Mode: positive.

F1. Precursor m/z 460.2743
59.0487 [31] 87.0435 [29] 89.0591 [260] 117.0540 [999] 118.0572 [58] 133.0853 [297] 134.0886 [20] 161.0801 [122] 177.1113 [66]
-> [M+NH4]+ of C19H38O11, probably COC(=O)COCCOCCOCCOCCOCCOCCOCCOCCO. Likely class: Carboxylic acids and derivatives. Elutes at 4.1 min.
Peaks: m/z 89.0591 C4H9O2+ | m/z 117.0540 C5H9O3+ | m/z 133.0853 C6H13O3+ | m/z 161.0801 C7H13O4+ | m/z 177.1113 C8H17O4+
Possible structures for C19H38O11 [M+NH4]+ (probability): COC(=O)COCCOCCOCCOCCOCCOCCOCCOCCO: 73% | O=C(O)CCOCCOCCOCCOCCOCCOCCOCCOCCO: 5% | not listed: 22%

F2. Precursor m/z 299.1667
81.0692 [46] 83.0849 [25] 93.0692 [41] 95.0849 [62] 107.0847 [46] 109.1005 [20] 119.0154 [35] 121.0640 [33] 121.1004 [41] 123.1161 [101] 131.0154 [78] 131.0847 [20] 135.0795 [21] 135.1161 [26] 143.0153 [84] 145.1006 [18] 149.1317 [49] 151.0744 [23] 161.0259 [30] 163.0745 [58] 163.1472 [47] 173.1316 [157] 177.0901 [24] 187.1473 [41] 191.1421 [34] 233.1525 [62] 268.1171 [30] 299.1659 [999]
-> Tentative composition C16H27O3S+. Elutes at 3.8 min.
Peaks: m/z 81.0692 C6H9+ | m/z 83.0849 C6H11+ | m/z 93.0692 C7H9+ | m/z 95.0849 C7H11+ | m/z 107.0847 C8H11+ | m/z 109.1005 C8H13+ | m/z 119.0154 C4H7O2S+ | m/z 121.0640 C8H9O+ | m/z 121.1004 C9H13+ | m/z 123.1161 C9H15+ | m/z 131.0154 C5H7O2S+ | m/z 131.0847 C10H11+ | m/z 135.0795 C9H11O+ | m/z 135.1161 C10H15+ | m/z 143.0153 C6H7O2S+ | m/z 145.1006 C11H13+ | m/z 149.1317 C11H17+ | m/z 151.0744 C9H11O2+ | m/z 161.0259 C6H9O3S+ | m/z 163.0745 C10H11O2+ | m/z 163.1472 C12H19+ | m/z 173.1316 C13H17+ | m/z 177.0901 C11H13O2+ | m/z 187.1473 C14H19+ | m/z 191.1421 C13H19O+ | m/z 233.1525 C15H21O2+ loss of CH6OS | m/z 299.1659 C16H27O3S+ (precursor)

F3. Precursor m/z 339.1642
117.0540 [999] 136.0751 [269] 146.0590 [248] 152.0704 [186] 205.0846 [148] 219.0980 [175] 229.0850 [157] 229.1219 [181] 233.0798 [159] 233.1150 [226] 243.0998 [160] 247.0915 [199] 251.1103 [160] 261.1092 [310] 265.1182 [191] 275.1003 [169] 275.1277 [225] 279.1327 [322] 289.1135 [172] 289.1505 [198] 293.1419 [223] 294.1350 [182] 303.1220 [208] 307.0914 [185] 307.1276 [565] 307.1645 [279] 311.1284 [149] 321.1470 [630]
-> Tentative composition C14H27O9+. A better scan would help confirm this. Elutes at 4.3 min.

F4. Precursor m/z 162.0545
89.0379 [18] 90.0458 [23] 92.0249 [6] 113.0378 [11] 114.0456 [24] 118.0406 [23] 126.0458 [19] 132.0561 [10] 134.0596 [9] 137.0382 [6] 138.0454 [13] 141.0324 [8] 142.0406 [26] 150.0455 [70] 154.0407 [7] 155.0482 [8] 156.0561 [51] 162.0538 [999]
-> Composition C9H8NO2+; not identified further. Elutes at 3.9 min.

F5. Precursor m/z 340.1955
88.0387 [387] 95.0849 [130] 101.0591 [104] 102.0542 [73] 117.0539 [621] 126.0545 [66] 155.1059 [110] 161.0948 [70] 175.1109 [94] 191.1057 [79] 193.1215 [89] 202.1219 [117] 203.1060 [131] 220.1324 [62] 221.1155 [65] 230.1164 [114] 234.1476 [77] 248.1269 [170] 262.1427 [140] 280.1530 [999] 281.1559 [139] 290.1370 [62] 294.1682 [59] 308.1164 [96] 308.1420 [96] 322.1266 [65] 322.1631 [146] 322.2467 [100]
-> Tentative composition C14H30NO8+. A better scan would help confirm this. Elutes at 4.0 min.

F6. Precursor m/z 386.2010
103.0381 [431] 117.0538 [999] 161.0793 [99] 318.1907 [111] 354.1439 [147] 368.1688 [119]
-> Ranked ion formulas (unconfirmed): C15H32NO10+ (score 0.51, explains 65%). If C15H32NO10+: peaks explained: 161.0793 C7H13O4+, 117.0538 C5H9O3+, 103.0381 C4H7O3+. Elutes at 3.8 min.

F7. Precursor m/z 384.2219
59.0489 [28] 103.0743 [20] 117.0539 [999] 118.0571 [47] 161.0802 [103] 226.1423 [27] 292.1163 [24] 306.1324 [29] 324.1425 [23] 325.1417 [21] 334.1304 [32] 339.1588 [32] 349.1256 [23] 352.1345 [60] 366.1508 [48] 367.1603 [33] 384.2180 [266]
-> C16H34NO9+; most likely C16H30O9 as [M+NH4]+. No structure assigned. Elutes at 4.3 min.
Peaks: m/z 117.0539 C5H9O3+ | m/z 161.0802 C7H13O4+ | m/z 384.2180 C16H34NO9+ (precursor)
Possible structures for C16H30O9 [M+NH4]+ (probability): CCOC(=O)CCOCCOCCOCCOCCOCC(=O)OC: 48% | not listed: 52%

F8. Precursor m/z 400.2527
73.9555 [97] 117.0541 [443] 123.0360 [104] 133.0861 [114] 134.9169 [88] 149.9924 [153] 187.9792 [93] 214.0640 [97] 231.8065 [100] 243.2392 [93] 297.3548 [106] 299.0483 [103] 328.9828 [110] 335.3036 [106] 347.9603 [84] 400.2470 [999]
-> Composition C17H38NO9+; not identified further. A better scan would help confirm this. Elutes at 3.7 min.

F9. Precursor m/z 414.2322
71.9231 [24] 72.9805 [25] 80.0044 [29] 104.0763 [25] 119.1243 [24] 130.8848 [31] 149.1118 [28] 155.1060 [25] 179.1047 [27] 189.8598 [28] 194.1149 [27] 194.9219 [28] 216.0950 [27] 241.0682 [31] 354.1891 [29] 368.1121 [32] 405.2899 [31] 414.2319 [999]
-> Composition C17H36NO10+; not identified further. A better scan would help confirm this. Elutes at 3.8 min.

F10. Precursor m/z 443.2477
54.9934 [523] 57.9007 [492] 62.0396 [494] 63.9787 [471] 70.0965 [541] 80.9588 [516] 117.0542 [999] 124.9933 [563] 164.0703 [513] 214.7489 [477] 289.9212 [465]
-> Composition C19H39O11+; not identified further. A better scan would help confirm this. Elutes at 4.1 min.

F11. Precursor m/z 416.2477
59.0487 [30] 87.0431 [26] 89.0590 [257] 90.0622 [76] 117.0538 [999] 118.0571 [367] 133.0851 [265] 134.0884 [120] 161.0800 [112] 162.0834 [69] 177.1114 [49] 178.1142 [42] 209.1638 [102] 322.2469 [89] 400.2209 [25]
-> Tentatively COC(=O)COCCOCCOCCOCCOCCOCCOCCO (C17H34O10, [M+NH4]+). Likely class: Carboxylic acids and derivatives. Elutes at 3.9 min.
Peaks: m/z 89.0590 C4H9O2+ | m/z 117.0538 C5H9O3+ | m/z 133.0851 C6H13O3+ | m/z 161.0800 C7H13O4+ | m/z 177.1114 C8H17O4+
Possible structures for C17H34O10 [M+NH4]+ (probability): COC(=O)COCCOCCOCCOCCOCCOCCOCCO: 67% | O=C(O)CCOCCOCCOCCOCCOCCOCCOCCO: 4% | not listed: 29%

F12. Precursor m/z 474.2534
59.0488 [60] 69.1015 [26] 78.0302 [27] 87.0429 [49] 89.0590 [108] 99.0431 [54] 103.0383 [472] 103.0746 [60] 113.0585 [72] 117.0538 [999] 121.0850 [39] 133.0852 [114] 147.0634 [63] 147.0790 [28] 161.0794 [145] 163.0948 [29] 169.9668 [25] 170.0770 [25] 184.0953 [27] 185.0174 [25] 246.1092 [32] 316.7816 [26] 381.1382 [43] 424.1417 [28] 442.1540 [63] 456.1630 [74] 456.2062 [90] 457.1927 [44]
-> Tentatively COC(=O)COCCOCCOCCOCCOCCOCCOCCOCC(=O)O (C19H36O12, [M+NH4]+). Likely class: Carboxylic acids and derivatives. Elutes at 4.2 min.
Peaks: m/z 59.0488 C3H7O+ | m/z 87.0429 C4H7O2+ | m/z 89.0590 C4H9O2+ | m/z 99.0431 C5H7O2+ | m/z 103.0383 C4H7O3+ | m/z 103.0746 C5H11O2+ | m/z 113.0585 C6H9O2+ | m/z 117.0538 C5H9O3+ | m/z 133.0852 C6H13O3+ | m/z 147.0634 C6H11O4+ | m/z 161.0794 C7H13O4+
Possible structures for C19H36O12 [M+NH4]+ (probability): COC(=O)COCCOCCOCCOCCOCCOCCOCCOCC(=O)O: 70% | not listed: 30%

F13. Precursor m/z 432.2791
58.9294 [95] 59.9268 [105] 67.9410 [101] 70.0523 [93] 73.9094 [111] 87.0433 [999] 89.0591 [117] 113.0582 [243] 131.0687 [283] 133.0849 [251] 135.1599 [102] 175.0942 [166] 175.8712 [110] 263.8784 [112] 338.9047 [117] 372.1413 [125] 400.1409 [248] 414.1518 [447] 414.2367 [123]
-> [M+NH4]+ of C18H38O10, probably Nonaethylene glycol, OCCOCCOCCOCCOCCOCCOCCOCCOCCO. Likely class: Organooxygen compounds. A better scan would help confirm this. Elutes at 4.1 min.
Peaks: m/z 87.0433 C4H7O2+ | m/z 89.0591 C4H9O2+ | m/z 113.0582 C6H9O2+ | m/z 131.0687 C6H11O3+ | m/z 133.0849 C6H13O3+
Possible structures for C18H38O10 [M+NH4]+ (probability): Nonaethylene glycol, OCCOCCOCCOCCOCCOCCOCCOCCOCCO: 73% | not listed: 27%

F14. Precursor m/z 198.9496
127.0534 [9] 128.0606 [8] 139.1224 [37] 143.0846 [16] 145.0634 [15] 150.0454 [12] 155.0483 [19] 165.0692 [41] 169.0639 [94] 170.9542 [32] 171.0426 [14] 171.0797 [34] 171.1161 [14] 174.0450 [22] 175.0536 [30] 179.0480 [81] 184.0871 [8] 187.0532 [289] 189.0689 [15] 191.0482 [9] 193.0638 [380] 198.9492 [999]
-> Composition C6H4BrN2O+; not identified further. This ion alone may not settle the call. Elutes at 3.9 min.

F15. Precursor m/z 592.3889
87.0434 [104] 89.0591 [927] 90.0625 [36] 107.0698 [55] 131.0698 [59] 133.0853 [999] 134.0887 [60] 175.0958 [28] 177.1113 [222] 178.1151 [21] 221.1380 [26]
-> C26H58NO13+; most likely C26H54O13 as [M+NH4]+. No structure assigned. Likely class: Organooxygen compounds. Elutes at 4.0 min.
Peaks: m/z 87.0434 C4H7O2+ | m/z 89.0591 C4H9O2+ | m/z 107.0698 C4H11O3+ | m/z 131.0698 C6H11O3+ | m/z 133.0853 C6H13O3+ | m/z 177.1113 C8H17O4+
Possible structures for C26H54O13 [M+NH4]+ (probability): CCOCCOCCOCCOCCOCCOCCOCCOCCOCCOCCOCCOCCO: 43% | OCCOCCOCCOCCOCCOCCCCOCCOCCOCCOCCOCCOCCO: 5% | not listed: 52%

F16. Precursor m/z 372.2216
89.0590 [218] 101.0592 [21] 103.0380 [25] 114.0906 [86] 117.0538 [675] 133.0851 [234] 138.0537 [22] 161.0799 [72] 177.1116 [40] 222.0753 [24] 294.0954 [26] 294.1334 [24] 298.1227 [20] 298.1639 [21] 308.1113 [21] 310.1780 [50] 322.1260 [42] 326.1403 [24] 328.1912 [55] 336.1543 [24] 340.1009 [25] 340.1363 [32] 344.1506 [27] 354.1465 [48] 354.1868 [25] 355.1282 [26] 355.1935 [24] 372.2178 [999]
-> Ranked ion formulas (unconfirmed): C15H34NO9+ (score 0.79, explains 60%). If C15H34NO9+: assigned ions: 177.1116 C8H17O4+, 161.0799 C7H13O4+, 133.0851 C6H13O3+, 117.0538 C5H9O3+, 89.0590 C4H9O2+. Elutes at 3.7 min.

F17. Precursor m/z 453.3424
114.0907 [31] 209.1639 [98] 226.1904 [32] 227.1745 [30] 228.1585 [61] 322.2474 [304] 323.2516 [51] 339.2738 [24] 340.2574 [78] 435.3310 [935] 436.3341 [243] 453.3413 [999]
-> Tentatively O=C1CCCCCNC(=O)CCCCCNC(=O)CCCCCNC(=O)CCCCCN1 (C24H44N4O4, [M+H]+). Likely class: Lactams. Elutes at 3.9 min.
Peaks: m/z 209.1639 C12H21N2O+ | m/z 228.1585 C12H22NO3+ | m/z 322.2474 C18H32N3O2+ | m/z 340.2574 C18H34N3O3+ | m/z 435.3310 C24H43N4O3+ loss of H2O | m/z 453.3413 C24H45N4O4+ (precursor)
Possible structures for C24H44N4O4 [M+H]+ (probability): O=C1CCCCCNC(=O)CCCCCNC(=O)CCCCCNC(=O)CCCCCN1: 65% | not listed: 35%

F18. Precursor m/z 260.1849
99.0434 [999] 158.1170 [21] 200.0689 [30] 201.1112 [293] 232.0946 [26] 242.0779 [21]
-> Losses from the precursor: C3H9N to 201.1112. Ranked ion formulas (unconfirmed): C13H26NO4+ (score 0.85, explains 58%). If C13H26NO4+: fragments: 201.1112 C10H17O4+, 99.0434 C5H7O2+. Elutes at 3.8 min.

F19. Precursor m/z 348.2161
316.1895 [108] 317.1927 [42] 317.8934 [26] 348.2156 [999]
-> Tentative composition C20H30NO4+. Elutes at 4.2 min.
Peaks: m/z 316.1895 C19H26NO3+ loss of CH4O | m/z 348.2156 C20H30NO4+ (precursor)

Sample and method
Source given for the study: environmental samples
MS platform: LTQ Orbitrap Elite
Material: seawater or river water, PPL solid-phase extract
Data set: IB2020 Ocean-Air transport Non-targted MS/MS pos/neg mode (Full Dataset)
